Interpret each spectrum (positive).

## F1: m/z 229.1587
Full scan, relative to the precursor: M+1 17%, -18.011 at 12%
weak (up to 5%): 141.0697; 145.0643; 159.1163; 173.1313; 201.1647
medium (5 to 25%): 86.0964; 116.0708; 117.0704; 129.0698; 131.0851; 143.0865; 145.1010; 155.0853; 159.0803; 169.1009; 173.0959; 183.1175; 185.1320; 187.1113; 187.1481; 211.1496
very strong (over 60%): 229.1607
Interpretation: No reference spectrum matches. No confident formula. Mass differences fit C2H2O to 187.1481, C3H6 to 187.1113, C2H6O to 183.1175, C4H8 to 173.0959. Small ions: 169.1009 C13H13+, 155.0853 C12H11+, 145.1010 C11H13+, 141.0697 C11H9+, 131.0851 C10H11+, 129.0698 C10H9+, 117.0704 C9H9+. RT 605 s. Energy setting: 32.

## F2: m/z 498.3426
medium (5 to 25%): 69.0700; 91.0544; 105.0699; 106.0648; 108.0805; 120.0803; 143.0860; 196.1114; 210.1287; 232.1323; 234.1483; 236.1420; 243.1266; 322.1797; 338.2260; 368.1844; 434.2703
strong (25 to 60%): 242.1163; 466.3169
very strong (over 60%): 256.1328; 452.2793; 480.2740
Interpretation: Likely formula C27H47NO7 ([M+H]+, ion C27H48NO7+). A better scan would help confirm this. The spectrum may be mixed. RT 606 s. Energy setting: 32.
Peaks: 466.3169 C26H44NO6+ (loss of CH4O); 368.1844 C19H28O7+•; 256.1328 C16H18NO2+; 243.1266 C15H17NO2+•; 234.1483 C14H20NO2+; 210.1287 C15H16N+; 196.1114 C14H14N+; 143.0860 C11H11+; 120.0803 C8H10N+; 108.0805 C7H10N+; 106.0648 C7H8N+; 105.0699 C8H9+; 91.0544 C7H7+; 69.0700 C5H9+

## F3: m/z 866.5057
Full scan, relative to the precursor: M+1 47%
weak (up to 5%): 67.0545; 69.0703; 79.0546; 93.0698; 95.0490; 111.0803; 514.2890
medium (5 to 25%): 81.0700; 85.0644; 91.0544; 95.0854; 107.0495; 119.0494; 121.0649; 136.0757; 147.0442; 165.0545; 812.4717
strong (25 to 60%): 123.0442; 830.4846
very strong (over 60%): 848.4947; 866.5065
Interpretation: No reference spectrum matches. No confident formula. Mass differences fit H2O to 848.4947, 2 H2O to 830.4846. Small ions: 136.0757 C8H10NO+, 123.0442 C7H7O2+, 121.0649 C8H9O+, 107.0495 C7H7O+, 95.0854 C7H11+, 95.0490 C6H7O+, 91.0544 C7H7+, 81.0700 C6H9+, 79.0546 C6H7+, 67.0545 C5H7+. Often a marker: 136.0757 (tyrosine immonium); isomers are possible. RT 606 s. Energy setting: 32.

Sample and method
Source: Homo sapiens
MS platform: Thermo Q Exactive HF-X Orbitrap
Preparation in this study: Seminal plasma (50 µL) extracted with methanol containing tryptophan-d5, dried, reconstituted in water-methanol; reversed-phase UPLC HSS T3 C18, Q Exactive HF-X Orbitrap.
Sample metadata: birth outcome: Not-live birth; material: seminal plasma; clinical group: low semen quality; chromatography: Reversed phase; Acquity UPLC HSS T3 C18 (100 x 2.1mm, 1.8um); seminal quality: LSQ
Dataset: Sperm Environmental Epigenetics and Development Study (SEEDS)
